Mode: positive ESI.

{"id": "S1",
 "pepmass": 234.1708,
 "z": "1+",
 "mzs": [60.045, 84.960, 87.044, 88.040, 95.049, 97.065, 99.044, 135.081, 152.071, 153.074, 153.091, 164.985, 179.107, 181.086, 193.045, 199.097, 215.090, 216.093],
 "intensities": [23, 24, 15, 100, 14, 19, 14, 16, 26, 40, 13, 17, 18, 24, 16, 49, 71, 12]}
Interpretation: Ion formula probably C11H24NO4+. A better scan would help confirm this. Retention 35 s.

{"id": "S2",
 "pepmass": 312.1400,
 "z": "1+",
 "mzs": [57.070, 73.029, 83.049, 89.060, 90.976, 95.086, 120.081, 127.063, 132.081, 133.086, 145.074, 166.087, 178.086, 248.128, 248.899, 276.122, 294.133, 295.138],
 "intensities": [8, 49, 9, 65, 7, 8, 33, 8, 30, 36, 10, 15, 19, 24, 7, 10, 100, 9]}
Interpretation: Fragments with one fitting formula: 132.081 C9H10N+, 120.081 C8H10N+, 95.086 C7H11+, 89.060 C4H9O2+, 73.029 C3H5O2+, 57.070 C4H9+. Formula candidates: C13H23NNaO6+ 0.34. Retention 56 s.

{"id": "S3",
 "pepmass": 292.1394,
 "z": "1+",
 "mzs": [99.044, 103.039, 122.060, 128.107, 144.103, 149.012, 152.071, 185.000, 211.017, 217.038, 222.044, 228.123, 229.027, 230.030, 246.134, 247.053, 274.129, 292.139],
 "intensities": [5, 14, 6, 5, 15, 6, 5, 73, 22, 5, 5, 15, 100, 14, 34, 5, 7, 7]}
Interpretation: Ion formula probably C12H22NO7+. A better scan would help confirm this. Much of the strong signal is not assigned to this ion. Retention 36 s.

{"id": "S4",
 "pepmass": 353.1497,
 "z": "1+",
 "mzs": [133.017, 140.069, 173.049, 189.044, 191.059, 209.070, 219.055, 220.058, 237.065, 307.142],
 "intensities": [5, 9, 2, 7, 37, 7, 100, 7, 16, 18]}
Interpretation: Formula candidates: C12H25N4O6S+ 0.11. Retention 44 s.

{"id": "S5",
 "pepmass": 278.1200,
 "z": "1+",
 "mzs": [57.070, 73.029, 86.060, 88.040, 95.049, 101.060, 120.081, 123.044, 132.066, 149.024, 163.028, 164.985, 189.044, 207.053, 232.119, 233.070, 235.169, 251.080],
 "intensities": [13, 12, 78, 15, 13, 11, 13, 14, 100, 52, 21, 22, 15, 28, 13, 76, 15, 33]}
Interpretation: Fragments with one fitting formula: 120.081 C8H10N+, 88.040 C3H6NO2+, 86.060 C4H8NO+, 73.029 C3H5O2+, 57.070 C4H9+. Retention 39 s.

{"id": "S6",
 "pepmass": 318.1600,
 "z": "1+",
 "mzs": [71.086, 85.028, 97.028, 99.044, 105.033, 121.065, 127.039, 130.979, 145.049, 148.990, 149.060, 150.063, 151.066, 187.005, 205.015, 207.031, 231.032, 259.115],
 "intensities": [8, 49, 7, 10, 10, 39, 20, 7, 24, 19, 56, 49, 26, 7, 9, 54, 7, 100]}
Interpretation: Fragments with one fitting formula: 85.028 C4H5O2+, 71.086 C5H11+. Retention 46 s.

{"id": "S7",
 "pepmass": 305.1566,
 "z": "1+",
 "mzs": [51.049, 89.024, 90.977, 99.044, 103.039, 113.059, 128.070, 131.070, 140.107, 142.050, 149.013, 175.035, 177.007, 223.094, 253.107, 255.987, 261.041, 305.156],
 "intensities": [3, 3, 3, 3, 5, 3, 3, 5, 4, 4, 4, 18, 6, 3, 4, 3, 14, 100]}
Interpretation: Composition C12H26NaO7+; not identified further. Another ion of the same compound would help confirm this. Retention 47 s.

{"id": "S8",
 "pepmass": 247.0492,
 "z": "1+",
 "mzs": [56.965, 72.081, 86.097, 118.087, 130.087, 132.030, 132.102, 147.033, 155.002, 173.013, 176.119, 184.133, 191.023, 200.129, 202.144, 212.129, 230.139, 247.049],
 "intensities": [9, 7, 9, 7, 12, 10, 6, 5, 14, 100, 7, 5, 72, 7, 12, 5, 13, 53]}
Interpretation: Likely metal adduct ion. Retention 30 s.

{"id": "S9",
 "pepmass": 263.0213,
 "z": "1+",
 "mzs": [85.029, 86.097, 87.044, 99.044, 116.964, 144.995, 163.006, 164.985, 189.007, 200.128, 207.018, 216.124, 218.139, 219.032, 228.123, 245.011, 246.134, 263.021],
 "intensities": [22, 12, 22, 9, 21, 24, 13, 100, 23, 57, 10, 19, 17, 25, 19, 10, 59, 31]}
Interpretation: Losses from the precursor: H2O to 245.011, CO2 to 219.032, C6H10O4 to 116.964. Fragments with one fitting formula: 87.044 C4H7O2+, 85.029 C4H5O2+. Retention 31 s.

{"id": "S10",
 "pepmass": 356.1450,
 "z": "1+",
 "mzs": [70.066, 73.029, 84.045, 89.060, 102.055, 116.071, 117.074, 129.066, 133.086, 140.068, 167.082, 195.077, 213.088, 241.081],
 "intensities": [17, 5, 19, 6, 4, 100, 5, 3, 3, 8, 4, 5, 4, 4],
 "ion": ["C4H8N+", "C3H5O2+", "C4H6NO+", "C4H9O2+", "", "C5H10NO2+", "", "", "", "", "", "C9H11N2O3+", "C9H13N2O4+", "C10H13N2O5+"]}
Interpretation: C15H22N3O7+; most likely C15H21N3O7 as [M+H]+. No structure assigned. Retention 48 s.
Ranked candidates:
Glu-Glu-Pro, NC(CCC(=O)O)C(=O)NC(CCC(=O)O)C(=O)N1CCCC1C(=O)O as [M+H-H2O]+: 0.18
O=C(O)CCC(NC(=O)C1CCC(=O)N1)C(=O)N1CCCC1C(=O)O as [M+H]+ (in silico): 0.13
none of these: 0.69

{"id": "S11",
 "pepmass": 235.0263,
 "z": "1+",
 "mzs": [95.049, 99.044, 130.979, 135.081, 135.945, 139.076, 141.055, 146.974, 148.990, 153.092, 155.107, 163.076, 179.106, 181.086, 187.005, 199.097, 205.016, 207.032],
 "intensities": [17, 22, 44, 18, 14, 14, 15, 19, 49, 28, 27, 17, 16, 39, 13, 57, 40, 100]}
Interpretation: Losses from the precursor: CO to 207.032, CH2O to 205.016. Retention 46 s.

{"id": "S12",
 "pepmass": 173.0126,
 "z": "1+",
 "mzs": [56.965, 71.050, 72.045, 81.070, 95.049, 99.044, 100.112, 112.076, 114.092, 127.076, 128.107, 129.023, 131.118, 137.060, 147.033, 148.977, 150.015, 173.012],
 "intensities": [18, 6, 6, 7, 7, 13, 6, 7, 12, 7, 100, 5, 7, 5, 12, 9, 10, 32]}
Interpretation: Fragments with one fitting formula: 72.045 C3H6NO+. Retention 31 s.

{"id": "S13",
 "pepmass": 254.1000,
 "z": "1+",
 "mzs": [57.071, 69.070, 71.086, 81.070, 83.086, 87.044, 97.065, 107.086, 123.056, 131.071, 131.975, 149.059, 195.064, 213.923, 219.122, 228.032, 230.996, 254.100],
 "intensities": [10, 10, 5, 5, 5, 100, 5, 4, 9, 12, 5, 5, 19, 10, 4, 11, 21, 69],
 "ion": ["C4H9+", "C5H9+", "C5H11+", "C6H9+", "C6H11+", "C4H7O2+", "C6H9O+", "C8H11+", "", "C6H11O3+", "", "C9H9O2+", "C8H12NaO4+ (loss of C2H5NO)", "", "", "", "", "precursor"]}
Interpretation: Ion formula probably C10H17NNaO5+. Another ion of the same compound would help confirm this. Retention 44 s.

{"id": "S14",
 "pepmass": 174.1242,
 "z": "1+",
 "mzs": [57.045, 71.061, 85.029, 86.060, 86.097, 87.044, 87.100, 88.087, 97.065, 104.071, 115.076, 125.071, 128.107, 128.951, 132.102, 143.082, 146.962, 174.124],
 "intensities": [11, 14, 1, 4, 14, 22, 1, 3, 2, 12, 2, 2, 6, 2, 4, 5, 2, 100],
 "ion": ["C2H5N2+", "C3H7N2+", "C4H5O2+ (loss of C3H11N3)", "C4H8NO+ (loss of C3H8N2O)", "C5H12N+ (loss of C2H4N2O2)", "C4H7O2+ (loss of C3H9N3)", "", "C3H10N3+ (loss of C4H6O2)", "C6H9O+ (loss of CH7N3O)", "C4H10NO2+ (loss of C3H6N2)", "C6H11O2+ (loss of CH5N3)", "C6H9N2O+ (loss of CH7NO)", "", "", "C6H14NO2+ (loss of CH2N2)", "C6H11N2O2+ (loss of CH5N)", "", "precursor"]}
Interpretation: C7H16N3O2+; most likely C7H15N3O2 as [M+H]+. No structure assigned. Class: Carboxylic acids and derivatives. Retention 24 s.
Ranked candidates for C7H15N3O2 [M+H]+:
CN=C(NC)NCCCC(=O)O (in silico): 0.19
none of these: 0.81

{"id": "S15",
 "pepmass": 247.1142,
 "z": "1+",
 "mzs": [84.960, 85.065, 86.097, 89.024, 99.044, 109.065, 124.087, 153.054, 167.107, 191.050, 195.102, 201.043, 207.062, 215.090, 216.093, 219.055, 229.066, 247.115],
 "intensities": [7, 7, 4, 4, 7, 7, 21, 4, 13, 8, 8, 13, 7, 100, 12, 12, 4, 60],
 "ion": ["", "C5H9O+", "", "C3H5O3+", "C5H7O2+", "C7H9O+", "", "", "", "", "", "", "", "C8H16NaO5+ (loss of CH4O)", "", "", "", "precursor"]}
Interpretation: Ion formula probably C9H20NaO6+. A better scan would help confirm this. Retention 46 s.

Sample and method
Organism: Homo sapiens
Instrument: Q Exactive
Method: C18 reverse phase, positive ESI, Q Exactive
Extract: ethanol-water (9:1)
Material: feces
Time: day 2
Keywords: SEED, untargeted metabolomics, fecal
